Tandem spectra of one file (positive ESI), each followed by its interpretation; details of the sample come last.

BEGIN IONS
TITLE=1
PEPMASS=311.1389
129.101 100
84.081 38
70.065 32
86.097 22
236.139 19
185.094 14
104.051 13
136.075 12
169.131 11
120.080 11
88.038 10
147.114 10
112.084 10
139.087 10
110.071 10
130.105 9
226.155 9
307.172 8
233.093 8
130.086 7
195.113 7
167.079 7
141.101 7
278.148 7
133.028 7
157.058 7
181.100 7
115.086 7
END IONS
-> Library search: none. Formula: undetermined. By mass alone: 86.097 C5H12N+, 84.081 C5H10N+, 70.065 C4H8N+. Commonly read as 86.097 (leucine or isoleucine immonium), 84.081 (lysine or pipecolate immonium), 70.065 (proline immonium), though other structures fit. Observed at 2.4 min.

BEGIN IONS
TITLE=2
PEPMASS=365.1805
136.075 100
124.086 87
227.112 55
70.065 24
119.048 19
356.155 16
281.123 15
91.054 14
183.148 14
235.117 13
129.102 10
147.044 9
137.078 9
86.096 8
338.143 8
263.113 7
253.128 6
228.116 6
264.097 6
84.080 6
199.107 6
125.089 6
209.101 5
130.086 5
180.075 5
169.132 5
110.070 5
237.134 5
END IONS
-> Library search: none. Formula: undetermined. By mass alone: 86.096 C5H12N+, 84.080 C5H10N+, 70.065 C4H8N+. Commonly read as 70.065 (proline immonium), though other structures fit. Observed at 2.5 min.

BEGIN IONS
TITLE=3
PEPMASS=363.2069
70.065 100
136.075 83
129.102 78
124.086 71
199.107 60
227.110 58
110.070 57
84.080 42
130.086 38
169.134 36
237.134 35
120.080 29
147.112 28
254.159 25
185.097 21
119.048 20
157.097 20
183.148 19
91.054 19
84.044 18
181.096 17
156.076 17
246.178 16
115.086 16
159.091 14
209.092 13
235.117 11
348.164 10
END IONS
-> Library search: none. Formula: undetermined. Losses from the precursor: C6H12O6 to 183.148. By mass alone: 115.086 C5H11N2O+, 84.080 C5H10N+, 70.065 C4H8N+. Commonly read as 84.080 (lysine or pipecolate immonium), 70.065 (proline immonium), though other structures fit. Observed at 2.5 min.

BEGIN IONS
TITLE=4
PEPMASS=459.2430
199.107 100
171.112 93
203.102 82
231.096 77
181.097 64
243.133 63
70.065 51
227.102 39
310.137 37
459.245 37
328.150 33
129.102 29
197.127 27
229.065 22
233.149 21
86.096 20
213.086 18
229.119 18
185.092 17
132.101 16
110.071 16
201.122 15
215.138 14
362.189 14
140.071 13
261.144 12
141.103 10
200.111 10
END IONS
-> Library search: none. Formula: undetermined. By mass alone: 141.103 C7H13N2O+, 86.096 C5H12N+, 70.065 C4H8N+. Commonly read as 86.096 (leucine or isoleucine immonium), 70.065 (proline immonium), though other structures fit. Observed at 2.5 min.

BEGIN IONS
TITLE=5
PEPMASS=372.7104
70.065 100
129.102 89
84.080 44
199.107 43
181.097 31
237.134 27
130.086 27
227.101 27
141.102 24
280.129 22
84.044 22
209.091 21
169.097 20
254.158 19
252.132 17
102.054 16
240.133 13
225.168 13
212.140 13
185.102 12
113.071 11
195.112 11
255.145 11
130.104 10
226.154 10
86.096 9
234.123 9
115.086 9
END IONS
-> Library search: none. Formula: undetermined. By mass alone: 102.054 C4H8NO2+, 84.080 C5H10N+, 70.065 C4H8N+. Commonly read as 84.080 (lysine or pipecolate immonium), 70.065 (proline immonium), though other structures fit. Observed at 2.5 min.

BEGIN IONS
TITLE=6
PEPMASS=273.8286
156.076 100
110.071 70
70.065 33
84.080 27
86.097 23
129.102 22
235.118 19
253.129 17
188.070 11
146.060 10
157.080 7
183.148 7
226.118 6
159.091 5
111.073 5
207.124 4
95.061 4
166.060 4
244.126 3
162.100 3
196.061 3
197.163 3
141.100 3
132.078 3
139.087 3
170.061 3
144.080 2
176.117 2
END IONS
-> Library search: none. Formula: undetermined. By mass alone: 70.065 C4H8N+. Commonly read as 70.065 (proline immonium), though other structures fit. Observed at 2.5 min.

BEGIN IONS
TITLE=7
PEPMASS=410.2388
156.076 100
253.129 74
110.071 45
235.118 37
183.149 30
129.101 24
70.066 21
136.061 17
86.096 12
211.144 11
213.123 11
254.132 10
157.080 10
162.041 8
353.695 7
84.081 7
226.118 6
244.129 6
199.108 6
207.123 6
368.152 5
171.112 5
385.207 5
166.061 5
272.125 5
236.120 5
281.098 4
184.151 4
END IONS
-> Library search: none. Formula: undetermined. By mass alone: 86.096 C5H12N+, 84.081 C5H10N+, 70.066 C4H8N+. Commonly read as 70.066 (proline immonium), though other structures fit. Observed at 2.5 min.

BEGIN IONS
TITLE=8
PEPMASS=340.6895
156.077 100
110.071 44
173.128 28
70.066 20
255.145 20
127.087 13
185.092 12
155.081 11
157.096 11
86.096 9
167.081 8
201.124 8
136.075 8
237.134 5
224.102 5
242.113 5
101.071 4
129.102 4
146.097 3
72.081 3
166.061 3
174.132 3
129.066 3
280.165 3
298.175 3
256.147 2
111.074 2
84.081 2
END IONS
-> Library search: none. Formula: undetermined. By mass alone: 86.096 C5H12N+, 70.066 C4H8N+. Commonly read as 70.066 (proline immonium), though other structures fit. Observed at 2.5 min.

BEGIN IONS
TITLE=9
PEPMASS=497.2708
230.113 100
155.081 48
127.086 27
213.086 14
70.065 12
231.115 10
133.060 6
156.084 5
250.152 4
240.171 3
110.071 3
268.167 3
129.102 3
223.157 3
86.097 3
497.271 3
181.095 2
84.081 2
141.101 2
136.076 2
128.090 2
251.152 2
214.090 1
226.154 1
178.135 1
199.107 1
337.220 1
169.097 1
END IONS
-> [M+H]+ of C22H36N6O7; a weak lead is CCC(C)C(NC(=O)C1CCCN1C(=O)CN)C(=O)N1CCCC1C(=O)NC(CC(N)=O)C(=O)O or something close to it. Class: Polypeptides. Observed at 2.6 min.
Ranked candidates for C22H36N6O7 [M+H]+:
30% CCC(C)C(NC(=O)C1CCCN1C(=O)CN)C(=O)N1CCCC1C(=O)NC(CC(N)=O)C(=O)O
10% CC(C)CC(NC(=O)C1CCCN1C(=O)CN)C(=O)N1CCCC1C(=O)NC(CC(N)=O)C(=O)O (in silico)
60% other

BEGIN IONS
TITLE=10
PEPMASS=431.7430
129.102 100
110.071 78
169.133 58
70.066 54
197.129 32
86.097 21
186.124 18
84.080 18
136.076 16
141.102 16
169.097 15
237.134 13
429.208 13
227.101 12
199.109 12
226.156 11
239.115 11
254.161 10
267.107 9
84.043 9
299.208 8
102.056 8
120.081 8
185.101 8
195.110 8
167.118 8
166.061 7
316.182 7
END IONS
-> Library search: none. Formula: undetermined. By mass alone: 86.097 C5H12N+, 84.080 C5H10N+, 70.066 C4H8N+. Commonly read as 86.097 (leucine or isoleucine immonium), 84.080 (lysine or pipecolate immonium), 70.066 (proline immonium), though other structures fit. Observed at 2.6 min.

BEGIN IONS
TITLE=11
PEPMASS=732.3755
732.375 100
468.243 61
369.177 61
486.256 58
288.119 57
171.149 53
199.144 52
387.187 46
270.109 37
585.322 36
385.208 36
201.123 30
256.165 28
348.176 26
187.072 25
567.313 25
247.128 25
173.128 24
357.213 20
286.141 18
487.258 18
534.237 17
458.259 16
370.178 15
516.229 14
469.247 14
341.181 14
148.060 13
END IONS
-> Likely formula C31H53N7O13 ([M+H]+, ion C31H54N7O13+). Observed at 2.6 min.
Ranked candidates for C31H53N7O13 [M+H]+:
17% CC(C)C(N)C(=O)NC(C(=O)NCC(=O)NC(CCC(=O)O)C(=O)NC(C(=O)NC(C(=O)NC(CCC(=O)O)C(=O)O)C(C)C)C(C)O)C(C)C (in silico)
83% other

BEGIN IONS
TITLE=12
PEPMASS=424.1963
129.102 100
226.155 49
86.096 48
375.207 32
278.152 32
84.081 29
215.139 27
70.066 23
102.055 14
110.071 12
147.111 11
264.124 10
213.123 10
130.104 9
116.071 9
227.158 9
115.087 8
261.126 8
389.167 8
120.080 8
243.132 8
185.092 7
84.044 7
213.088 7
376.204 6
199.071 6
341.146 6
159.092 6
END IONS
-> Tentative composition C19H31NNaO8+. Another ion of the same compound would help confirm this. Observed at 2.6 min.

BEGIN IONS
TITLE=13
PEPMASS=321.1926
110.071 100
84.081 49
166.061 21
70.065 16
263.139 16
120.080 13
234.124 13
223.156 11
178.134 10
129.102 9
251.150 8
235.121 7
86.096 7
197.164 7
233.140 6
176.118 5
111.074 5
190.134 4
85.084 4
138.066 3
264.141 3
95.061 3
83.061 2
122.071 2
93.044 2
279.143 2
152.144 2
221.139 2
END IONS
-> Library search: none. Formula: undetermined. By mass alone: 86.096 C5H12N+, 84.081 C5H10N+, 70.065 C4H8N+. Commonly read as 84.081 (lysine or pipecolate immonium), 70.065 (proline immonium), though other structures fit. Observed at 2.6 min.

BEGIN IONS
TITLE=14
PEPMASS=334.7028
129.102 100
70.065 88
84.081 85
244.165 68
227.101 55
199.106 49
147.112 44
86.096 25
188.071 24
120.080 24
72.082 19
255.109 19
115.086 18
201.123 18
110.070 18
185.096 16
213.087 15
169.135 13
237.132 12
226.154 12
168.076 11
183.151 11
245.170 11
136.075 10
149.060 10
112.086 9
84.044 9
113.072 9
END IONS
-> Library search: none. Formula: undetermined. By mass alone: 86.096 C5H12N+, 84.081 C5H10N+, 70.065 C4H8N+. Commonly read as 86.096 (leucine or isoleucine immonium), 84.081 (lysine or pipecolate immonium), 70.065 (proline immonium), though other structures fit. Observed at 2.6 min.

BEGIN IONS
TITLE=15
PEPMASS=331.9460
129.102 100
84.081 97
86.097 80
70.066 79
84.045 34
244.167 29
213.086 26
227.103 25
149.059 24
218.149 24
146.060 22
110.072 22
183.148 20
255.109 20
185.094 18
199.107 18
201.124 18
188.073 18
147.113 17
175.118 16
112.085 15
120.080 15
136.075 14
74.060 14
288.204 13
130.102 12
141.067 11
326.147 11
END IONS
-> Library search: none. Formula: undetermined. By mass alone: 86.097 C5H12N+, 84.081 C5H10N+, 70.066 C4H8N+. Commonly read as 86.097 (leucine or isoleucine immonium), 84.081 (lysine or pipecolate immonium), 70.066 (proline immonium), though other structures fit. Observed at 2.6 min.

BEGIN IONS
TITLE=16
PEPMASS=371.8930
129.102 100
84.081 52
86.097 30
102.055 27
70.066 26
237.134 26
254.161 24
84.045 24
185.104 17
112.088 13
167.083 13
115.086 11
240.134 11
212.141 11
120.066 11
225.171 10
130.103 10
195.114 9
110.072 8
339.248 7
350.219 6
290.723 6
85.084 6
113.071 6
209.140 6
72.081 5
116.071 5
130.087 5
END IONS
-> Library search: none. Formula: undetermined. By mass alone: 102.055 C4H8NO2+, 86.097 C5H12N+, 84.081 C5H10N+. Commonly read as 86.097 (leucine or isoleucine immonium), 84.081 (lysine or pipecolate immonium), though other structures fit. Observed at 2.6 min.

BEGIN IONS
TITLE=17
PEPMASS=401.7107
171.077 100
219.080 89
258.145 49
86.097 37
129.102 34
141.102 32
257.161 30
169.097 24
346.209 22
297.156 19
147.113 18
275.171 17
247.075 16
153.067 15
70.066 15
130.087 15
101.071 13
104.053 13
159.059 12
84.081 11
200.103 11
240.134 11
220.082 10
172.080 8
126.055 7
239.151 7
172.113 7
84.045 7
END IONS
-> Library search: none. Formula: undetermined. By mass alone: 130.087 C6H12NO2+, 86.097 C5H12N+, 70.066 C4H8N+. Commonly read as 86.097 (leucine or isoleucine immonium), 70.066 (proline immonium), though other structures fit. Observed at 2.7 min.

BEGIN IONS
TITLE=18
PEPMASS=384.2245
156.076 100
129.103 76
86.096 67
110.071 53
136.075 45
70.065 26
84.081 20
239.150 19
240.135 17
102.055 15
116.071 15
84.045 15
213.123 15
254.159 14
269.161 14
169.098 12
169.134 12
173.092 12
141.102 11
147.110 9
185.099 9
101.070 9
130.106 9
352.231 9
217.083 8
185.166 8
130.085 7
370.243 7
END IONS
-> Likely formula C17H29N5O5 ([M+H]+, ion C17H30N5O5+). Observed at 2.7 min.
Ranked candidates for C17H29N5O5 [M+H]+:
14% CC(C)CC(NC(=O)C(N)C(C)CO)C(=O)NC(Cc1cnc[nH]1)C(=O)O (in silico)
4% CCC(C)C(NC(=O)C(N)C(C)CO)C(=O)NC(Cc1cnc[nH]1)C(=O)O (in silico)
82% other

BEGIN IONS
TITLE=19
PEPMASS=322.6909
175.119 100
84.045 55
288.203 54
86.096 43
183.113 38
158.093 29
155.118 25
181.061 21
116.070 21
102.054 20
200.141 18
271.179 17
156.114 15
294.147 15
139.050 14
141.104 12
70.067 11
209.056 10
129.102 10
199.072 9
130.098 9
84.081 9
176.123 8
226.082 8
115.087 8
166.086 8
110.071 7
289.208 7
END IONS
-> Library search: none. Formula: undetermined. By mass alone: 116.070 C5H10NO2+, 86.096 C5H12N+, 84.045 C4H6NO+. Commonly read as 86.096 (leucine or isoleucine immonium), 84.045 (glutamate or glutamine fragment), though other structures fit. Observed at 2.7 min.

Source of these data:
Source given for the study: food metagenome
Acquired on: maXis
Preparation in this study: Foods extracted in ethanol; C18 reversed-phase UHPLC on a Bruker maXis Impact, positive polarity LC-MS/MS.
Material: food
Dose: 1x dilution
Method: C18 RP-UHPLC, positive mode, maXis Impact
Extract: ethanol
Study: FOOD Project - Plate 1
MassIVE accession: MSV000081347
